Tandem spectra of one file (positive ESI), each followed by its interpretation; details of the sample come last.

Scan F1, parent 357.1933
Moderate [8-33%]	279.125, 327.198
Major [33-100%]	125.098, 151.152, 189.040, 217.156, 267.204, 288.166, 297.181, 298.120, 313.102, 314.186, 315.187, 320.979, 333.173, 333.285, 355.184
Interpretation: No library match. No formula scored well. Mass differences fit HNCO to 314.186, C3H9N to 298.120. RT 5.1 min.

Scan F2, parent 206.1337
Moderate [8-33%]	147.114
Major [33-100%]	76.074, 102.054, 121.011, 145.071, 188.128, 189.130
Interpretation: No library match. No formula scored well. RT 4.8 min.

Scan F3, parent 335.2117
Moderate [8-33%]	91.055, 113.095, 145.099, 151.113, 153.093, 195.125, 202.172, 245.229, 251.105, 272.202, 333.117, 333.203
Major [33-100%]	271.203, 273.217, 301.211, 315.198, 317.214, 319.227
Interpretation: Best ion formula, uncertain: C20H29O4+. The selected precursor is its M+2 isotope peak. RT 5.2 min.

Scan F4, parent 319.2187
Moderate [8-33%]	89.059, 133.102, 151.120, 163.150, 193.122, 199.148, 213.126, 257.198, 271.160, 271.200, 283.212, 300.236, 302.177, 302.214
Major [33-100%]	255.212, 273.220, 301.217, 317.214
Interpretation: Best ion formula, uncertain: C20H29O3+. The selected precursor is its M+2 isotope peak. RT 5.0 min.

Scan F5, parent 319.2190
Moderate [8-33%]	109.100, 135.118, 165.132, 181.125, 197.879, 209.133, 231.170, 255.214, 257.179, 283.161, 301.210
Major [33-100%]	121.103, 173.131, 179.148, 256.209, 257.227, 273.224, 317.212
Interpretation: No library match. No formula scored well. Mass differences fit H2O to 301.210. Fragments with one fitting formula: 135.118 C10H15+, 121.103 C9H13+. RT 5.4 min.

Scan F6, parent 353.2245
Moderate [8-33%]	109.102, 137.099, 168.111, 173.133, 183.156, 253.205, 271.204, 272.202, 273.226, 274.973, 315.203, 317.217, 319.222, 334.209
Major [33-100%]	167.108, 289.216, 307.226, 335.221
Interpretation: Best ion formula, uncertain: C20H31O5+. The selected precursor is its M+2 isotope peak. RT 5.0 min.

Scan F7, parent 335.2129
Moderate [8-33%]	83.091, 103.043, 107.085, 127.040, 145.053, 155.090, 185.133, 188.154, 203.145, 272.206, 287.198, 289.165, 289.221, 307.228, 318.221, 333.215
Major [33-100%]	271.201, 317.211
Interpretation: Best ion formula, uncertain: C20H29O4+. The selected precursor is its M+2 isotope peak. RT 4.9 min.

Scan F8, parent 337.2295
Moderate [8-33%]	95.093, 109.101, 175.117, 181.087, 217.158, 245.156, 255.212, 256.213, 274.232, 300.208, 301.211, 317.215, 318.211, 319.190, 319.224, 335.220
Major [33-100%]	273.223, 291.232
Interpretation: Best ion formula, uncertain: C20H31O4+. The selected precursor is its M+2 isotope peak. Confidence 0.67. RT 5.1 min.

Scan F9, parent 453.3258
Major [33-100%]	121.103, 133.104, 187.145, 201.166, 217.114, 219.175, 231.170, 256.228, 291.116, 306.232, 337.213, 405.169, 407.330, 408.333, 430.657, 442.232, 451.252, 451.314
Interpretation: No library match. No formula scored well. Fragments with one fitting formula: 121.103 C9H13+. RT 5.3 min.

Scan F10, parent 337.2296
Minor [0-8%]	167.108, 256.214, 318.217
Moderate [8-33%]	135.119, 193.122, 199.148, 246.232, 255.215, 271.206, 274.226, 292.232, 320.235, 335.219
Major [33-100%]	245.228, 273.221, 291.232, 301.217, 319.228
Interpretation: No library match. No formula scored well. Fragments with one fitting formula: 135.119 C10H15+. RT 4.8 min.

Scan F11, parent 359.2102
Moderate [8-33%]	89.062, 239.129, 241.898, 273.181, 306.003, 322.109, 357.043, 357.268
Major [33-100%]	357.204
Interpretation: Best ion formula, uncertain: C20H30NaO4+. The selected precursor is its M+2 isotope peak. Confidence 0.54. RT 5.1 min.

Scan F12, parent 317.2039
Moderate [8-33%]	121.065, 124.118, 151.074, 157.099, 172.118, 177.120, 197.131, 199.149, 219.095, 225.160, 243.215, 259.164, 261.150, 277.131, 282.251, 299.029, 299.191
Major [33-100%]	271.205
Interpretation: Best ion formula, uncertain: C15H29N2O5+. This scan alone may not settle the call. RT 5.2 min.

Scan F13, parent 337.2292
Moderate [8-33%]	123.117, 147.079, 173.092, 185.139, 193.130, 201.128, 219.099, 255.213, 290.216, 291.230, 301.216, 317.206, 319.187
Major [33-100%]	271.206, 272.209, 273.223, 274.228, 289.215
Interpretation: Best ion formula, uncertain: C20H31O4+. The selected precursor is its M+2 isotope peak. Confidence 0.51. RT 4.7 min.

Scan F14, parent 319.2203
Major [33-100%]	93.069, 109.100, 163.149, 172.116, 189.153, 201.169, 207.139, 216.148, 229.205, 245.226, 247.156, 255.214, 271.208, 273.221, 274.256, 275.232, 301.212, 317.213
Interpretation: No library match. No formula scored well. Mass differences fit H2O to 301.212, CO2 to 275.232. Fragments with one fitting formula: 163.149 C12H19+. RT 5.4 min.

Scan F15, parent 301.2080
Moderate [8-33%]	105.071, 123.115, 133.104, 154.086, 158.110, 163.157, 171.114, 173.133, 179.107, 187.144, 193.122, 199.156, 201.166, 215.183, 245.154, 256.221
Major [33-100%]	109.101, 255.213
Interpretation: Best ion formula, uncertain: C20H27O2+. The selected precursor is its M+2 isotope peak. Confidence 0.57. RT 5.3 min.

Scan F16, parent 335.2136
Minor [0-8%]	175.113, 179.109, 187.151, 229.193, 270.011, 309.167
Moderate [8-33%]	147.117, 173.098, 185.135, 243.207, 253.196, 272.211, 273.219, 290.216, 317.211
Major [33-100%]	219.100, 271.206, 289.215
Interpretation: Best ion formula, uncertain: C20H29O4+. The selected precursor is its M+2 isotope peak. Confidence 0.68. RT 4.7 min.

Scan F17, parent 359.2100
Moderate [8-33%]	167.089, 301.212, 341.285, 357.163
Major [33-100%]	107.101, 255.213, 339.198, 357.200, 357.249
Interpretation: Best ion formula, uncertain: C20H30NaO4+. The selected precursor is its M+2 isotope peak. RT 5.2 min.

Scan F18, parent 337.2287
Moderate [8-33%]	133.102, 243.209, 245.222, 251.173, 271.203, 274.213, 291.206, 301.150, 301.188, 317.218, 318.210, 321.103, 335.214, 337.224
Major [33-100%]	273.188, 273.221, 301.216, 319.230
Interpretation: Best ion formula, uncertain: C20H31O4+. The selected precursor is its M+2 isotope peak. RT 5.0 min.

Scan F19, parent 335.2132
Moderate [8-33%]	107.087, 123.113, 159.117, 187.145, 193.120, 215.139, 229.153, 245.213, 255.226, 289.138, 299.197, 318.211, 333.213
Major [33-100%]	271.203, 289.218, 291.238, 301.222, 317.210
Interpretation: Best ion formula, uncertain: C20H29O4+. The selected precursor is its M+2 isotope peak. RT 5.4 min.

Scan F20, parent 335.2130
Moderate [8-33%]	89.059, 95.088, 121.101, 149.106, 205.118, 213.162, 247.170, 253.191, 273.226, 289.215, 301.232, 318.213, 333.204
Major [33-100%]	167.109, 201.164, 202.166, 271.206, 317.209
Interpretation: Best ion formula, uncertain: C20H29O4+. The selected precursor is its M+2 isotope peak. RT 5.1 min.

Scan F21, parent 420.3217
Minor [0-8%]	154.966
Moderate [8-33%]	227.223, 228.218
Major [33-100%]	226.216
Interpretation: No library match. Candidate ion formulas, none certain: C24H42N3O3+ (score 0.16, explains 56%). RT 5.4 min.

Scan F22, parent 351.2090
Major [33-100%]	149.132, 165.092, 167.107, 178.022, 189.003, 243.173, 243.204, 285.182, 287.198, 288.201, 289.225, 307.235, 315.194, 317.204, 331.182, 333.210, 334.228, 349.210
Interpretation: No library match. No formula scored well. RT 4.7 min.

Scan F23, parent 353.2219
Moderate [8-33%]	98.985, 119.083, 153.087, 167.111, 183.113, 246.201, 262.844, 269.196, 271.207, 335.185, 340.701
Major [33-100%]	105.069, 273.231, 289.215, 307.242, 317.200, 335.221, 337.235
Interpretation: Best ion formula, uncertain: C20H31O5+. The selected precursor is its M+2 isotope peak. RT 4.7 min.

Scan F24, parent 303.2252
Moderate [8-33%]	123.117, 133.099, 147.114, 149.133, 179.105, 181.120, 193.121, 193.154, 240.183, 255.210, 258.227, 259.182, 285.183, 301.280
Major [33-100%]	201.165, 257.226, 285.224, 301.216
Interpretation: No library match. No formula scored well. Fragments with one fitting formula: 123.117 C9H15+. RT 5.3 min.

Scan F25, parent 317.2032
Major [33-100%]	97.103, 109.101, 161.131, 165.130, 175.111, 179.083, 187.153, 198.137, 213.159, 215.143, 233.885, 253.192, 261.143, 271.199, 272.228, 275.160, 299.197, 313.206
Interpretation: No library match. Candidate ion formulas, none certain: C15H29N2O5+ (score 0.10, explains 64%). Mass differences fit CH2O2 to 271.199, C4H8 to 261.143. Fragments with one fitting formula: 97.103 C7H13+. RT 4.6 min.

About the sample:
Organism: Homo sapiens
Instrument: maXis
Preparation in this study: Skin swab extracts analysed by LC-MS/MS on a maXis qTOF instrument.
Material: skin swab extract
Project: skin swabs
